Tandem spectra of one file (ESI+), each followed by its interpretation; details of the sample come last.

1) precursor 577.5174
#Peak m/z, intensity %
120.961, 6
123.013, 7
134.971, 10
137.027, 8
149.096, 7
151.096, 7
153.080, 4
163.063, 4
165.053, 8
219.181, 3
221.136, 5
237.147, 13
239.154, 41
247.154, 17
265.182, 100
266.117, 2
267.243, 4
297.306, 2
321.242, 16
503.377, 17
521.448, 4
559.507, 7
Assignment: The ion is C37H69O4+. This scan alone may not settle the call. Elutes at 16.7 min.

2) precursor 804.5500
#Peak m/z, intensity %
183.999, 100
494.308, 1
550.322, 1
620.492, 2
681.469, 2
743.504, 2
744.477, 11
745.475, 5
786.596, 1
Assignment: Best ion formula, uncertain: C46H79NO8P+. This scan alone may not settle the call. Elutes at 16.3 min.

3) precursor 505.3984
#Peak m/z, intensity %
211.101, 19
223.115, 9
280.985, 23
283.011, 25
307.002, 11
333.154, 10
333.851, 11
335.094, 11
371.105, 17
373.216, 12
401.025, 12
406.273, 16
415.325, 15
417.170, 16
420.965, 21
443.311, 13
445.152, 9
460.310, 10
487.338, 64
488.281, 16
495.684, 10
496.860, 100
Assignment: Best ion formula, uncertain: C30H53N2O4+. This scan alone may not settle the call. Much of the strong signal is not assigned to this ion. Elutes at 15.6 min.

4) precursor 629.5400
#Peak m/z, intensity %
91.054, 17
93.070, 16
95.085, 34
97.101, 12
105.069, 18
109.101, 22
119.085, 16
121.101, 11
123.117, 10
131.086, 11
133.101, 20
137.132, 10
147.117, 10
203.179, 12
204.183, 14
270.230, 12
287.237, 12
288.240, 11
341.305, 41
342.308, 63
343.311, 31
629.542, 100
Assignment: Best ion formula, uncertain: C41H71O4+. The selected precursor is its M+2 isotope peak. (p = 0.53). Elutes at 17.0 min.

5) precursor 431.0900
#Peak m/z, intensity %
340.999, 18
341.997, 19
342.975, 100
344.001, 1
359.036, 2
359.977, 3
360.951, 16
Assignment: Likely inorganic or metal-containing ion. This scan alone may not settle the call. (p = 0.76). Elutes at 16.2 min.

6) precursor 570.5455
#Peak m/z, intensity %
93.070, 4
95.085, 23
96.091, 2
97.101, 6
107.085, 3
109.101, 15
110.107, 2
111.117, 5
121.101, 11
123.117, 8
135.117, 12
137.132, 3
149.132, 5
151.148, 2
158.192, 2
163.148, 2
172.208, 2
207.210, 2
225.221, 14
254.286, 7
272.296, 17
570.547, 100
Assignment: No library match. No formula scored well. By mass alone: 163.148 C12H19+, 151.148 C11H19+, 149.132 C11H17+, 137.132 C10H17+, 135.117 C10H15+, 123.117 C9H15+, 121.101 C9H13+, 111.117 C8H15+, 109.101 C8H13+, 107.085 C8H11+, 97.101 C7H13+, 95.085 C7H11+, 93.070 C7H9+. Elutes at 16.2 min.

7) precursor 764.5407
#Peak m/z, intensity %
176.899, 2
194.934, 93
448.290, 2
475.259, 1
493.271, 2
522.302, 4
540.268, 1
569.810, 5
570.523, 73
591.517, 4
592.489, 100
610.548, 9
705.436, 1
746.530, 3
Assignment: Best ion formula, uncertain: C40H79NO10P+. This scan alone may not settle the call. Elutes at 16.1 min.

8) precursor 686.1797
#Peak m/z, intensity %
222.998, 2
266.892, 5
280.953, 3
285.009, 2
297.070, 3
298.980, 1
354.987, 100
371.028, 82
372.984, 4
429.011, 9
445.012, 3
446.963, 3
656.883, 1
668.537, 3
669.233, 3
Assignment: Likely siloxane background ion. This scan alone may not settle the call. (p = 0.93). Elutes at 16.0 min.

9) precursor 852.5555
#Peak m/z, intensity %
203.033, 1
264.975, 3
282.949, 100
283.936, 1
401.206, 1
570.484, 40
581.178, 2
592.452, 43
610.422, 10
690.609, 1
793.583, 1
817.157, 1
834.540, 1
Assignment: A weak lead: PI 34:2, C43H79O13P, [M+NH4]+. Another ion of the same compound would help confirm this. (p = 0.64). Elutes at 15.6 min.
Fragment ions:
- m/z 282.949 C6H4O11P+

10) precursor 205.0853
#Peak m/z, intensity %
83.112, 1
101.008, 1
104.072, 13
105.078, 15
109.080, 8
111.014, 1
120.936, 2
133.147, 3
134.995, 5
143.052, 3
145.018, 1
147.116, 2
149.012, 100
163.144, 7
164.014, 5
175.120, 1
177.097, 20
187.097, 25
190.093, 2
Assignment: Best ion formula, uncertain: C12H13O3+. This scan alone may not settle the call. Much of the strong signal is not assigned to this ion. Elutes at 15.8 min.

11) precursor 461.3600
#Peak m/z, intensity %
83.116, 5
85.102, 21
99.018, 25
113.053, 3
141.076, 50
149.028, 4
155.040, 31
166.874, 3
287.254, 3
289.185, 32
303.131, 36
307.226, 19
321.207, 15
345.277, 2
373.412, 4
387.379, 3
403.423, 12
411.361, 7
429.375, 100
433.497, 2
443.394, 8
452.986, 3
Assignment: Best ion formula, uncertain: C29H49O4+. This scan alone may not settle the call. Much of the strong signal is not assigned to this ion. Elutes at 16.2 min.

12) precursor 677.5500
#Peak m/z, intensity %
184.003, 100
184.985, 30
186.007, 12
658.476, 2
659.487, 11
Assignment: Likely inorganic or metal-containing ion. This scan alone may not settle the call. (p = 0.65). Elutes at 16.0 min.

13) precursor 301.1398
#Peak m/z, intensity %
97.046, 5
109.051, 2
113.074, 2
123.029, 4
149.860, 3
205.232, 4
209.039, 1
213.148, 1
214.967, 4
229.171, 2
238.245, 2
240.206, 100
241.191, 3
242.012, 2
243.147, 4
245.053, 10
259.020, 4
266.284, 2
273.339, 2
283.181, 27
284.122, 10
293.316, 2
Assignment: The ion is C16H22NaO4+. Another ion of the same compound would help confirm this. Elutes at 16.1 min.

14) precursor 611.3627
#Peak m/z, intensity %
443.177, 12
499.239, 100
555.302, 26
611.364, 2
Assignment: Best ion formula, uncertain: C40H52O3P+. Likely class: Benzene and substituted derivatives. (p = 0.66). Elutes at 16.4 min.
Fragment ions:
- m/z 443.177 C28H28O3P+
- m/z 499.239 C32H36O3P+
- m/z 555.302 C36H44O3P+ loss of C4H8
- m/z 611.364 precursor
Ranked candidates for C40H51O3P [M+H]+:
- CC(C)(C)c1ccc(OP(Oc2ccc(-c3ccccc3)cc2)Oc2ccc(C(C)(C)C)cc2C(C)(C)C)c(C(C)(C)C)c1 (in silico): 10%
- something else: 90%

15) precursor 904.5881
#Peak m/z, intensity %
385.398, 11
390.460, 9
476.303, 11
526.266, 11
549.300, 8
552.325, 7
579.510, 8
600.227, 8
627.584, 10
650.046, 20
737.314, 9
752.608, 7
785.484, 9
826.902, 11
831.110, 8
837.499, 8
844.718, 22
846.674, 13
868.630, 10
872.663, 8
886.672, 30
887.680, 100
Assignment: Best ion formula, uncertain: C47H87NO13P+. Much of the strong signal is not assigned to this ion. Elutes at 16.9 min.

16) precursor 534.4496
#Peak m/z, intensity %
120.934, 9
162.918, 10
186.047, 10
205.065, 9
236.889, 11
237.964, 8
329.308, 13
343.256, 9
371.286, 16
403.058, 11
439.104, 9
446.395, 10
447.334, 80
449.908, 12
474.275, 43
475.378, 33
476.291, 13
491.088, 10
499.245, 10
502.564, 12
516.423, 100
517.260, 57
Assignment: Best ion formula, uncertain: C33H60NO4+. Much of the strong signal is not assigned to this ion. Elutes at 15.5 min.

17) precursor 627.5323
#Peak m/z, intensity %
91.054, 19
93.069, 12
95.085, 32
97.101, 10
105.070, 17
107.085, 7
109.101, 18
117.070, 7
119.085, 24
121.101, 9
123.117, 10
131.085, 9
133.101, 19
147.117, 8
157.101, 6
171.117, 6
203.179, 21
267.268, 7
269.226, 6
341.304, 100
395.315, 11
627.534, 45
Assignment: Best ion formula, uncertain: C41H71O4+. Elutes at 16.9 min.
Fragment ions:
- m/z 91.054 C7H7+
- m/z 93.069 C7H9+
- m/z 95.085 C7H11+
- m/z 97.101 C7H13+
- m/z 105.070 C8H9+
- m/z 107.085 C8H11+
- m/z 109.101 C8H13+
- m/z 117.070 C9H9+
- m/z 119.085 C9H11+
- m/z 121.101 C9H13+
- m/z 123.117 C9H15+
- m/z 131.085 C10H11+
- m/z 133.101 C10H13+
- m/z 147.117 C11H15+
- m/z 157.101 C12H13+
- m/z 171.117 C13H15+
- m/z 203.179 C15H23+
- m/z 267.268 C18H35O+
- m/z 269.226 C20H29+
- m/z 341.304 C21H41O3+
- m/z 395.315 C24H43O4+
- m/z 627.534 precursor

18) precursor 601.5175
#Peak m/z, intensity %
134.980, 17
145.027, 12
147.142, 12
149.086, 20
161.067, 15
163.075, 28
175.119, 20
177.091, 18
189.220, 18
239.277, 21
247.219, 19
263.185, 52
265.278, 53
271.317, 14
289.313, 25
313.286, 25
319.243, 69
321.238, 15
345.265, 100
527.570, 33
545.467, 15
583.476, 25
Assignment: Best ion formula, uncertain: C39H69O4+. Much of the strong signal is not assigned to this ion. Elutes at 15.8 min.

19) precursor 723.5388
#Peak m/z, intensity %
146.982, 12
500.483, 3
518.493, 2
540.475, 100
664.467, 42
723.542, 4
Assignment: A weak lead: SM 34:2;O2, C39H77N2O6P, [M+Na]+. (p = 0.55). Elutes at 16.5 min.
Fragment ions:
- m/z 146.982 C2H5NaO4P+
- m/z 664.467 C36H68NNaO6P+ loss of C3H9N
- m/z 723.542 precursor

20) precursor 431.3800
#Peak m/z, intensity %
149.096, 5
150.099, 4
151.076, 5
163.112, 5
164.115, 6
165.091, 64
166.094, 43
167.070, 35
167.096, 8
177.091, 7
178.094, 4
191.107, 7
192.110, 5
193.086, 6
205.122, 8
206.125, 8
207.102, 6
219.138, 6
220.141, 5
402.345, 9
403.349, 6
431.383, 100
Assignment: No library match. No formula scored well. By mass alone: 163.112 C11H15O+, 151.076 C9H11O2+, 149.096 C10H13O+. Elutes at 15.8 min.

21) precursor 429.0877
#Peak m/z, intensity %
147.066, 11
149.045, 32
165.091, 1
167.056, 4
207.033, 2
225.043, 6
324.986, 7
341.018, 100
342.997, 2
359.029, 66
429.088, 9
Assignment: Likely siloxane background ion. (p = 0.95). Elutes at 16.2 min.

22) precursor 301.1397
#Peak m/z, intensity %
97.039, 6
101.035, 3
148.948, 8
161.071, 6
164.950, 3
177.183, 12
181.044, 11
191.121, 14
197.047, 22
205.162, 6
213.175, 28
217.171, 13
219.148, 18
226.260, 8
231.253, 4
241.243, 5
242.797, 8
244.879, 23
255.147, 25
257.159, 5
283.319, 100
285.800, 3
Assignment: Best ion formula, uncertain: C16H22NaO4+. This scan alone may not settle the call. Elutes at 15.7 min.

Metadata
Mass spectrometer: LTQ Velos ETD
Method: LC-MS/MS lipidomics, positive mode
Run type: pooled QC
Data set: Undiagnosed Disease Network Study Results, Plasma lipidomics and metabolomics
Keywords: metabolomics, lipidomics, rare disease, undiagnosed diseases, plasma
